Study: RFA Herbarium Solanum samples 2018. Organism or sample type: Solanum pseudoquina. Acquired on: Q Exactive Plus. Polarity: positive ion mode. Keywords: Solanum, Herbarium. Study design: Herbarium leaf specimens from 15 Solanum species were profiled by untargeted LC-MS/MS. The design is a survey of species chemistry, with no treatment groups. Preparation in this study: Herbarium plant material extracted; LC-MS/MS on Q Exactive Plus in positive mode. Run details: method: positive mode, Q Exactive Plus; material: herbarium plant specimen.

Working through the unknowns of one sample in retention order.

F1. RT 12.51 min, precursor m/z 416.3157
>70%: 100.0759 [C5H10NO+], 416.3148 [C26H42NO3+ precursor] | 10-30%: 317.2468 [C21H33O2+ (loss of C5H9NO)] | <10%: 67.9074, 299.2357
ID: Likely formula C26H41NO3 ([M+H]+, ion C26H42NO3+).
Ranked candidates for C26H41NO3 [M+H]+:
  CC1=C2C3OC(CN4CCC4)OC3C3(C)CCC4OCC4C3CC(C)(CC1)C2(C)C, p=37%
  CC1CC2C3CCC4(C)C(C(=O)CN5CCOCC5)CCC4C3CCC2C2CC12O, p=4%
  CC1C2C3CCC4C(CCC5(C)C(C(=O)CN6CCOCC6)CCC45)C3CCC12O, p=4%
  not listed, p=55%

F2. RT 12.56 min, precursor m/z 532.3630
>70%: 271.2050 [C19H27O+], 472.3410 [C29H46NO4+ (loss of C2H4O2)] | 10-30%: 253.1945 [C19H25+], 532.3621 [C31H50NO6+ precursor] | <10%: 100.0758 [C5H10NO+], 107.0860, 109.1017, 121.1010, 146.1174 [C7H16NO2+], 147.1164, 157.1016, 202.1441
ID: Likely formula C31H49NO6 ([M+H]+, ion C31H50NO6+). Likely class: Steroids and steroid derivatives.

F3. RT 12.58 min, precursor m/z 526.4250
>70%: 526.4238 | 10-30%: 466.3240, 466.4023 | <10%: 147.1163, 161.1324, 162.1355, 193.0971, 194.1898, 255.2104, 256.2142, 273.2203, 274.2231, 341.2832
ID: Tentative composition C34H56NO3+.

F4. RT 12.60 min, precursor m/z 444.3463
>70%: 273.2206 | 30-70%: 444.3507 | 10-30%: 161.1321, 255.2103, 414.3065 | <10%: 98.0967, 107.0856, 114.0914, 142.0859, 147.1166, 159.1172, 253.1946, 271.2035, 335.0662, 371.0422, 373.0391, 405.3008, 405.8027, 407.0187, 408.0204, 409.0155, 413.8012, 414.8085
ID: Candidate ion formulas, none certain: C28H46NO3+ (score 0.76, explains 52%). The first would be C28H45NO3 as [M+H]+. Assuming C28H46NO3+: assigned ions: 273.2206 C19H29O+, 255.2103 C19H27+, 161.1321 C12H17+, 142.0859 C7H12NO2+, 114.0914 C6H12NO+, 98.0967 C6H12N+.

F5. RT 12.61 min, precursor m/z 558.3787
>70%: 558.3778 [C33H52NO6+ precursor] | 30-70%: 484.3411 [C30H46NO4+ (loss of C3H6O2)] | 10-30%: 424.3195 [C28H42NO2+], 512.3361 [C31H46NO5+ (loss of C2H6O)] | <10%: 140.1065 [C8H14NO+], 152.1067 [C9H14NO+], 161.1321, 255.2111 [C19H27+], 273.2203 [C19H29O+], 285.2206 [C20H29O+], 442.3295, 452.3149 [C29H42NO3+], 498.3585 [C31H48NO4+ (loss of C2H4O2)]
ID: Tentative composition C33H52NO6+.

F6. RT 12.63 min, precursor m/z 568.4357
>70%: 568.4332 [C36H58NO4+ precursor] | 10-30%: 236.1073 [C16H14NO+], 238.1226 [C16H16NO+], 273.2212 [C19H29O+], 508.3186, 550.4247 [C36H56NO3+ (loss of H2O)] | <10%: 87.0876, 121.1005 [C9H13+], 147.1162 [C11H15+], 161.1318 [C12H17+], 184.9728, 253.1950 [C19H25+], 255.2107 [C19H27+], 271.2047 [C19H27O+], 291.0455
ID: Tentative composition C36H58NO4+.

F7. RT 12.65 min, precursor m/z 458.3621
>70%: 273.2206 [C19H29O+], 458.3629 [C29H48NO3+ precursor] | 10-30%: 114.0914 [C6H12NO+], 161.1321 [C12H17+], 255.2102 [C19H27+] | <10%: 186.1485 [C10H20NO2+]
ID: Tentatively CC(=O)N1CC(C)CCC12OC1CC3C4CCC5CC(O)CCC5(C)C4CCC3(C)C1C2C (C29H47NO3, [M+H]+). Likely class: Steroids and steroid derivatives.
Ranked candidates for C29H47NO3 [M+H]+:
  CC(=O)N1CC(C)CCC12OC1CC3C4CCC5CC(O)CCC5(C)C4CCC3(C)C1C2C, p=53%
  CC(=O)NCC(C)CCC1=C(C)C2C(CC3C4CCC5CC(O)CCC5(C)C4CCC32C)O1, p=7%
  CC(=O)OC1CCC2(C)C(CCC3C2CCC2(C)C3CC3OC4(CCC(C)CN4)C(C)C32)C1, p=6%
  not listed, p=34%

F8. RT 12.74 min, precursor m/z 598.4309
>70%: 419.3511 [C27H47O3+] | 10-30%: 273.2208 [C19H29O+], 383.3306 | <10%: 57.0703 [C4H9+], 81.0702, 85.0285, 85.0651 [C5H9O+], 95.0853, 109.1011, 121.1011, 127.1116 [C8H15O+], 135.1164 [C10H15+], 147.1160, 149.1324, 161.1315, 163.1472, 165.1639, 189.1633, 255.2094 [C19H27+], 257.2253 [C19H29+], 269.2254 [C20H29+], 285.2562, 287.2355, 297.2559, 301.2526, 315.2699, 333.2794, 365.3175, 401.3393, 598.4276 [C33H60NO8+ precursor]
ID: Tentative composition C33H60NO8+.

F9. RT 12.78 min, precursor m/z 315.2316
>70%: 315.2309 [C21H31O2+ precursor] | 10-30%: 279.2077, 297.2166 | <10%: 81.0702 [C6H9+], 83.0861 [C6H11+], 85.0651 [C5H9O+], 95.0856 [C7H11+], 107.0855 [C8H11+], 109.1013 [C8H13+], 111.0805 [C7H11O+], 119.0851 [C9H11+], 133.1008 [C10H13+], 137.0958 [C9H13O+], 147.1158 [C11H15+], 157.1009 [C12H13+], 159.1162 [C12H15+], 161.1328 [C12H17+], 183.1153, 185.1309, 187.1463, 189.1272 [C13H17O+], 195.1171, 197.1317 [C15H17+], 199.1487 [C15H19+], 205.0581, 209.1322, 215.1430 [C15H19O+], 217.1573, 223.1476, 225.1639 [C17H21+ (loss of C4H10O2)], 255.1763, 261.2220, 269.1906 [C19H25O+ (loss of C2H6O)], 279.2325
ID: Likely formula C21H30O2 ([M+H]+, ion C21H31O2+). Likely class: Steroids and steroid derivatives.
Ranked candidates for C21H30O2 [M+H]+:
  7-Dehydropregnenolone, CC(=O)C1CCC2C3=CC=C4CC(O)CCC4(C)C3CCC12C, p=28%
  not listed, p=72%

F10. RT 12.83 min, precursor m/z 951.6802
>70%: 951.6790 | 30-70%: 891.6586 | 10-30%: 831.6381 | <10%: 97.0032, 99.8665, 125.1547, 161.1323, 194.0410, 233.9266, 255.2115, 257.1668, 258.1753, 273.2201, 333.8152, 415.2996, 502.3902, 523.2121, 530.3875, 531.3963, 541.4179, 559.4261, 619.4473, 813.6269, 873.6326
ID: Precursor loses C2H4O2 to 891.6586. Low-mass fragments fit 161.1323 C12H17+.

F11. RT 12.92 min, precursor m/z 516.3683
>70%: 273.2204 [C19H29O+] | 30-70%: 271.2049 [C19H27O+], 456.3486 | 10-30%: 161.1324 [C12H17+], 184.1331 [C10H18NO2+], 253.1943 [C19H25+], 255.2107 [C19H27+], 275.1992, 438.2994 [C28H40NO3+ (loss of C3H10O2)], 516.3722 [C31H50NO5+ precursor] | <10%: 54.0117, 56.0723, 121.1013, 133.1010, 147.1159, 159.1163, 173.1168 [C9H17O3+], 189.1116 [C9H17O4+], 247.8170, 274.2242, 275.2270, 293.2095, 397.3115, 425.9943, 462.1461, 513.1695
ID: Tentative composition C31H50NO5+.

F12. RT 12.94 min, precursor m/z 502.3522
>70%: 273.2206 [C19H29O+], 442.3307 [C28H44NO3+ (loss of C2H4O2)] | 30-70%: 502.3493 [C30H48NO5+ precursor] | 10-30%: 161.1323 [C12H17+], 170.1171 [C9H16NO2+], 255.2102 [C19H27+], 271.2051 [C19H27O+] | <10%: 98.0963, 397.3076
ID: Likely formula C30H47NO5 ([M+H]+, ion C30H48NO5+).

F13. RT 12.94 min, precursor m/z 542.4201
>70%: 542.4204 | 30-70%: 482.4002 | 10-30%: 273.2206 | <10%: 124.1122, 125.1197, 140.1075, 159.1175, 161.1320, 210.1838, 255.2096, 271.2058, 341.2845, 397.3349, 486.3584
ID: Tentative composition C34H56NO4+.

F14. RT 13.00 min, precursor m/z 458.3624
>70%: 273.2206 [C19H29O+], 458.3624 [C29H48NO3+ precursor] | 10-30%: 114.0914 [C6H12NO+], 161.1323 [C12H17+], 255.2101 [C19H27+] | <10%: 147.1163, 186.1483 [C10H20NO2+]
ID: Tentatively CC(=O)N1CC(C)CCC12OC1CC3C4CCC5CC(O)CCC5(C)C4CCC3(C)C1C2C (C29H47NO3, [M+H]+). Likely class: Steroids and steroid derivatives.
Ranked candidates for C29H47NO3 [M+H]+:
  CC(=O)N1CC(C)CCC12OC1CC3C4CCC5CC(O)CCC5(C)C4CCC3(C)C1C2C, p=53%
  CC(=O)NCC(C)CCC1=C(C)C2C(CC3C4CCC5CC(O)CCC5(C)C4CCC32C)O1, p=7%
  CC(=O)OC1CCC2(C)C(CCC3C2CCC2(C)C3CC3OC4(CCC(C)CN4)C(C)C32)C1, p=6%
  not listed, p=34%

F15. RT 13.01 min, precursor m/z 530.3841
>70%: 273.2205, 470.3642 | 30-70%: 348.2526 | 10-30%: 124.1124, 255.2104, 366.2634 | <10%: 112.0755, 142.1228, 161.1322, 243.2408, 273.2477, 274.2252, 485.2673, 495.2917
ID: Precursor loses C2H4O2 to 470.3642. Low-mass fragments fit 161.1322 C12H17+, 124.1124 C8H14N+, 112.0755 C6H10NO+.

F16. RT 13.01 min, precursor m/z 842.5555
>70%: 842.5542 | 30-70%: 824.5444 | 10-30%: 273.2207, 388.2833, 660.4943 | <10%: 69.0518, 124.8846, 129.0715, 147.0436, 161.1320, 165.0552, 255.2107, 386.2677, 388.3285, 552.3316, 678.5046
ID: Precursor loses H2O to 824.5444. Low-mass fragments fit 161.1320 C12H17+.
